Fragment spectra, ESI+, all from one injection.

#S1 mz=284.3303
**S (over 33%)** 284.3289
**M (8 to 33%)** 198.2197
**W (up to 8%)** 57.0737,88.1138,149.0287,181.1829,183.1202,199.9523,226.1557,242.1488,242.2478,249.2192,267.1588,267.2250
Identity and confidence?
Tentative composition C19H42N+. Elutes at 155 s.

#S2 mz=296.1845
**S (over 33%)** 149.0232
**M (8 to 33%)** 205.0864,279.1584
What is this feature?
Tentatively Dibutyl phthalate, CCCCOC(=O)c1ccccc1C(=O)OCCCC or a related isomer (C16H22O4, [M+NH4]+). Class: Benzene and substituted derivatives. Elutes at 155 s.
Fragment ions: m/z 279.1584 C16H23O4+; m/z 149.0232 C8H5O3+
Candidates for C16H22O4 [M+NH4]+, with the chance of each: Dibutyl phthalate, CCCCOC(=O)c1ccccc1C(=O)OCCCC, p=53%; Diisobutyl phthalate, CC(C)COC(=O)c1ccccc1C(=O)OCC(C)C, p=3%; not listed, p=44%

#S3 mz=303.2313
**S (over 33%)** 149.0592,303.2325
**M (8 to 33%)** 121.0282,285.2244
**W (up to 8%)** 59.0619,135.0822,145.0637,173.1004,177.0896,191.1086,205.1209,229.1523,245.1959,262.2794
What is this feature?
Tentative composition C20H31O2+. A better scan would help confirm this. Elutes at 155 s.
Fragment ions: m/z 303.2325 C20H31O2+ (precursor); m/z 205.1209 C13H17O2+; m/z 149.0592 C9H9O2+; m/z 145.0637 C10H9O+; m/z 121.0282 C7H5O2+

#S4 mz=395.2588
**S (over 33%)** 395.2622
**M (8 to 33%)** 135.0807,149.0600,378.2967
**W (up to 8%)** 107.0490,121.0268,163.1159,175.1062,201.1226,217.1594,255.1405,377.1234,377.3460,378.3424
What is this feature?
By mass alone: 135.0807 C9H11O+. No formula scored well. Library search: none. Elutes at 156 s.

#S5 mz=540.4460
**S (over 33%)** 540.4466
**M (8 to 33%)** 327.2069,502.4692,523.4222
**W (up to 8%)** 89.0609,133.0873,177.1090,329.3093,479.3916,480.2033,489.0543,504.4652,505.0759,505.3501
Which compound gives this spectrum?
Tentative composition C28H62NO8+. A better scan would help confirm this. Elutes at 156 s.

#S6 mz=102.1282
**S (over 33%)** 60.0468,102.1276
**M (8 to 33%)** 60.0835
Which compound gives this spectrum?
Tentative composition C6H16N+. Elutes at 160 s.

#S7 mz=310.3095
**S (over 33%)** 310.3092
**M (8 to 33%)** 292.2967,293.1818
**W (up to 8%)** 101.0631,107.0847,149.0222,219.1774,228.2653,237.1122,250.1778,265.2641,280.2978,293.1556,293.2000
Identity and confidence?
Mass differences fit CH2O to 280.2978. By mass alone: 107.0847 C8H11+. No formula scored well. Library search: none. Elutes at 160 s.

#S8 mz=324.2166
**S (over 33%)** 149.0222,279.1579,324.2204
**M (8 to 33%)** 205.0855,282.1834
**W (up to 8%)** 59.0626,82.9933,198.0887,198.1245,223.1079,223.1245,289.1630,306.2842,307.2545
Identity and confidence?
Mass differences fit C2H7N to 279.1579. Ranked ion formulas (unconfirmed): C18H30NO4+, score 0.56. If C18H30NO4+: assigned ions: 279.1579 C16H23O4+, 149.0222 C8H5O3+. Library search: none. Elutes at 160 s.

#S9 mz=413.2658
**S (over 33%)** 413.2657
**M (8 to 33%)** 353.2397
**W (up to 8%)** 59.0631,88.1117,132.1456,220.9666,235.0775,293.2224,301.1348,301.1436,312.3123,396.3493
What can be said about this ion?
Composition C24H38NaO4+; not identified further. A better scan would help confirm this. Elutes at 161 s.

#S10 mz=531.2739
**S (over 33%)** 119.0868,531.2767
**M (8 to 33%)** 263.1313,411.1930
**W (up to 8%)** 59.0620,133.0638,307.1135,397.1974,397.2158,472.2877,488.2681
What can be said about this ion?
Tentative composition C33H39O6+. This ion alone may not settle the call. Elutes at 162 s.

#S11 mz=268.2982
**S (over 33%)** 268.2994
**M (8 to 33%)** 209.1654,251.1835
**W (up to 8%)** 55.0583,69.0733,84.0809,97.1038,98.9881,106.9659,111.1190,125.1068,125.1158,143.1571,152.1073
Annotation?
Tentative composition C18H38N+. Elutes at 163 s.

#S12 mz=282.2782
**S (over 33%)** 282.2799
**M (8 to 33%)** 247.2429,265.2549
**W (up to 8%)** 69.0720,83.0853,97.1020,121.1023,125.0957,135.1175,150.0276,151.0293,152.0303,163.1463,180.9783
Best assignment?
Likely formula C18H35NO ([M+H]+, ion C18H36NO+). Elutes at 163 s.

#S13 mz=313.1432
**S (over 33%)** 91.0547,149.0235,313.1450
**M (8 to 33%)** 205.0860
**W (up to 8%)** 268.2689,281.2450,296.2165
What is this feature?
Likely Benzyl butyl phthalate, CCCCOC(=O)c1ccccc1C(=O)OCc1ccccc1 or a close isomer (C19H20O4, [M+H]+). Class: Benzene and substituted derivatives. Elutes at 163 s.
Fragment ions: m/z 313.1450 C19H21O4+ (precursor); m/z 205.0860 C12H13O3+; m/z 149.0235 C8H5O3+; m/z 91.0547 C7H7+
Candidates for C19H20O4 [M+H]+, with the chance of each: Benzyl butyl phthalate, CCCCOC(=O)c1ccccc1C(=O)OCc1ccccc1, p=71%; not listed, p=29%

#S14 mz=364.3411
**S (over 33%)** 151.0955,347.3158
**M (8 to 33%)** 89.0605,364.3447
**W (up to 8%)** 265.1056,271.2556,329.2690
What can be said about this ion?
Likely formula C20H42O4 ([M+NH4]+, ion C20H46NO4+). A better scan would help confirm this. Elutes at 164 s.
Fragment ions: m/z 364.3447 C20H46NO4+ (precursor); m/z 347.3158 C20H43O4+; m/z 151.0955 C6H15O4+
Candidates for C20H42O4 [M+NH4]+, with the chance of each: 2-[2-(2-tetradecoxyethoxy)ethoxy]ethanol, CCCCCCCCCCCCCCOCCOCCOCCO, p=41%; not listed, p=59%

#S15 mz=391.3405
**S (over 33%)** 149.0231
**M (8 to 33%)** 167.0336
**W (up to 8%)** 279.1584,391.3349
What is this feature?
Tentative composition C22H47O5+. This ion alone may not settle the call. Elutes at 164 s.

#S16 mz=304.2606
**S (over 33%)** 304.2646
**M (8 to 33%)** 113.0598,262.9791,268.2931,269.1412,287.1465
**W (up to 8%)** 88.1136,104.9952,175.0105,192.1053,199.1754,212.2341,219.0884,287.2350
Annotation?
Mass differences fit NH3 to 287.2350. No formula scored well. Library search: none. Elutes at 166 s.

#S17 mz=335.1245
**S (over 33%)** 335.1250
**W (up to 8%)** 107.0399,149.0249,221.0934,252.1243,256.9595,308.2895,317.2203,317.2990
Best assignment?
Tentative composition C19H20NaO4+. A better scan would help confirm this. Elutes at 166 s.

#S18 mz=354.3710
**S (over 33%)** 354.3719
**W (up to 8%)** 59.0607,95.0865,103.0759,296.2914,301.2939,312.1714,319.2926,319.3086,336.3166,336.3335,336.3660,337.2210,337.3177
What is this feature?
Tentative composition C23H48NO+. A better scan would help confirm this. Elutes at 167 s.

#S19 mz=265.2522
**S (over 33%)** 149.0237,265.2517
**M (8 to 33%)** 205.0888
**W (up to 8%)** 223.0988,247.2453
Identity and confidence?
Tentative composition C18H33O+. This ion alone may not settle the call. Some main peaks are unassigned, so the spectrum may be mixed. Elutes at 168 s.

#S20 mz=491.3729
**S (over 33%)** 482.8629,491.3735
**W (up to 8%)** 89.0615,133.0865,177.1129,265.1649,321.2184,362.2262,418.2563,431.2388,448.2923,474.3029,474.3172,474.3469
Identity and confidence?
Mass differences fit NH3 to 474.3469. By mass alone: 133.0865 C6H13O3+. No formula scored well. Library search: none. Elutes at 171 s.

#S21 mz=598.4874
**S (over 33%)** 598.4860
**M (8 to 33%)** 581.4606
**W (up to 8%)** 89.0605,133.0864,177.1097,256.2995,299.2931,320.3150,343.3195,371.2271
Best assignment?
Tentative composition C31H68NO9+. Elutes at 174 s.
Fragment ions: m/z 598.4860 C31H68NO9+ (precursor); m/z 581.4606 C31H65O9+; m/z 371.2271 C16H35O9+; m/z 299.2931 C19H39O2+; m/z 256.2995 C17H38N+

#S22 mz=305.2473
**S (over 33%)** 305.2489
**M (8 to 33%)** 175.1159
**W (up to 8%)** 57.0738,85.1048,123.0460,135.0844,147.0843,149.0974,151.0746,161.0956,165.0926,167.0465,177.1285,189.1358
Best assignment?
Likely formula C20H32O2 ([M+H]+, ion C20H33O2+). Elutes at 176 s.

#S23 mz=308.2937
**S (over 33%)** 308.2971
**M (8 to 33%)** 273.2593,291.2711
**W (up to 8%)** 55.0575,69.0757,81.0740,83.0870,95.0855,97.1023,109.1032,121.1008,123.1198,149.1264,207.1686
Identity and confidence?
By mass alone: 121.1008 C9H13+, 95.0855 C7H11+. No formula scored well. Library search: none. Elutes at 176 s.

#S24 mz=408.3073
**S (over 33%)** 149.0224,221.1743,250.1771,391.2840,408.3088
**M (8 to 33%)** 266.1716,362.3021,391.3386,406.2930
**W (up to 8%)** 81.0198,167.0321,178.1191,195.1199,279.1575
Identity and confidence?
Tentative composition C24H42NO4+. A better scan would help confirm this. Elutes at 184 s.
Fragment ions: m/z 408.3088 C24H42NO4+ (precursor); m/z 391.2840 C24H39O4+; m/z 279.1575 C16H23O4+; m/z 221.1743 C11H25O4+; m/z 149.0224 C8H5O3+
Candidates for C24H38O4 [M+NH4]+, with the chance of each: Bis(2-ethylhexyl) terephthalate, CCCCC(CC)COC(=O)c1ccc(C(=O)OCC(CC)CCCC)cc1, p=26%; bis(2-ethylhexyl) benzene-1,3-dicarboxylate, CCCCC(CC)COC(=O)c1cccc(C(=O)OCC(CC)CCCC)c1, p=6%; dioctyl benzene-1,4-dicarboxylate, CCCCCCCCOC(=O)c1ccc(C(=O)OCCCCCCCC)cc1, p=4%; bis(6-methylheptyl) benzene-1,3-dicarboxylate, CC(C)CCCCCOC(=O)c1cccc(C(=O)OCCCCCC(C)C)c1, p=3%; not listed, p=61%

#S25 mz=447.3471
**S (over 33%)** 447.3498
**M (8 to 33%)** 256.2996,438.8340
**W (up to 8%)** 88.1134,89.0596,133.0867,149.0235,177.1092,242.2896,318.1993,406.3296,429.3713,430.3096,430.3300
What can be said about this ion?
By mass alone: 133.0867 C6H13O3+, 89.0596 C4H9O2+. No formula scored well. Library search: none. Elutes at 185 s.

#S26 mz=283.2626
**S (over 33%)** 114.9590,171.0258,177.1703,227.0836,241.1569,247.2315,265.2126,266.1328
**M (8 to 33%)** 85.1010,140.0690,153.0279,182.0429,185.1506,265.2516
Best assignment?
Tentative composition C18H35O2+. Elutes at 186 s.

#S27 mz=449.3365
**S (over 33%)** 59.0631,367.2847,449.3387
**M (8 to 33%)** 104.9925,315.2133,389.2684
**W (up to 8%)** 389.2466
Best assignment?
Tentative composition C26H45N2O4+. This ion alone may not settle the call. Elutes at 187 s.
Fragment ions: m/z 449.3387 C26H45N2O4+ (precursor); m/z 389.2684 C24H37O4+; m/z 367.2847 C22H39O4+

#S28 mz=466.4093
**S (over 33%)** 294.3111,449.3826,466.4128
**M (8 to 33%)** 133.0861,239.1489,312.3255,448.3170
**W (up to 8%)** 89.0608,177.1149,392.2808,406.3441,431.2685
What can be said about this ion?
Tentatively CCCCCCCCCCCCCCCOCCOCCOCCOCCOCCO or a related isomer (C25H52O6, [M+NH4]+). Elutes at 187 s.
Fragment ions: m/z 466.4128 C25H56NO6+ (precursor); m/z 449.3826 C25H53O6+; m/z 239.1489 C10H23O6+
Candidates for C25H52O6 [M+NH4]+, with the chance of each: CCCCCCCCCCCCCCCOCCOCCOCCOCCOCCO, p=55%; not listed, p=45%

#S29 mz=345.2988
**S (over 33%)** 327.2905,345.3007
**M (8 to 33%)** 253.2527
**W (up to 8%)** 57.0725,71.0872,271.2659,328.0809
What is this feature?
Tentatively the lipid MG 17:0 (C20H40O4, [M+H]+). Elutes at 189 s.
Fragment ions: m/z 345.3007 C20H41O4+ (precursor); m/z 327.2905 C20H39O3+; m/z 253.2527 C17H33O+

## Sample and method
Organism or sample type: Mus musculus
This injection: material: dorsal root ganglia; time: 24 weeks of age; strain: C57BL/6; treatment: high-fat diet
Data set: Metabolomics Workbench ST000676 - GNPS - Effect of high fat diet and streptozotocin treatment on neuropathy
